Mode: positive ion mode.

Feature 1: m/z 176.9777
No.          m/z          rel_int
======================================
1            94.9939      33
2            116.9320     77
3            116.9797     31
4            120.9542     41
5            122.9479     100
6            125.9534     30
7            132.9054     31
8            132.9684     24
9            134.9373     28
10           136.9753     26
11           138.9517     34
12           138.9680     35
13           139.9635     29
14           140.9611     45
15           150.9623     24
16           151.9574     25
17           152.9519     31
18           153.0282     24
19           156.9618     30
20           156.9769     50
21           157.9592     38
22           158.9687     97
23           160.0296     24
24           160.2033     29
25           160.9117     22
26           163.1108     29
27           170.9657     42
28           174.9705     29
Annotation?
Likely inorganic or metal-containing ion. Observed at 13.9 min.

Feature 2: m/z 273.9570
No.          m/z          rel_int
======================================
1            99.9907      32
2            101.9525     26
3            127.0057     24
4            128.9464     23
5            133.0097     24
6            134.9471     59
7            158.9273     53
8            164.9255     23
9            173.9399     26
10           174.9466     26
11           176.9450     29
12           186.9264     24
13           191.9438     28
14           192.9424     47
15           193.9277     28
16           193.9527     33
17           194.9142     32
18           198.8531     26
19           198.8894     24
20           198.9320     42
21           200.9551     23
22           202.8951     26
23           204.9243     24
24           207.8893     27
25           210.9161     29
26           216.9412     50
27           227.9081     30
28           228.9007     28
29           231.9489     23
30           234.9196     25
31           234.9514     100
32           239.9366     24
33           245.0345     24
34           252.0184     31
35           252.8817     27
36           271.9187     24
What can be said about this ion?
Likely inorganic or metal-containing ion. Observed at 13.9 min.

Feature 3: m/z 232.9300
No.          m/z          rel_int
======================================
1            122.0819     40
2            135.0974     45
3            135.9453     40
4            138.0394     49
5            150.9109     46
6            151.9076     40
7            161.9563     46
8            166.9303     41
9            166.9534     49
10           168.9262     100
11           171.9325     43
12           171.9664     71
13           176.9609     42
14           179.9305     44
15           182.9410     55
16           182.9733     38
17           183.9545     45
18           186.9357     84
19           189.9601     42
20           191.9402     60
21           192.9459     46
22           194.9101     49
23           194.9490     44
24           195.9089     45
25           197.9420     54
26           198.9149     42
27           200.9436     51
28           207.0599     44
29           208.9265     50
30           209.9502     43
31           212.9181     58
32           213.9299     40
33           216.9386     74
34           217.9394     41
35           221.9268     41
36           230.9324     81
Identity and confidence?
Likely inorganic or metal-containing ion. Observed at 13.9 min.

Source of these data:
Organism or sample type: Homo sapiens
Mass spectrometer: maXis
Preparation in this study: Mucus samples analysed by UPLC-MS/MS on a maXis QTOF instrument.
Material: sinus mucus
Title: CF sinusitis samples
Keywords: cystic fibrosis, sinusitis, sputum
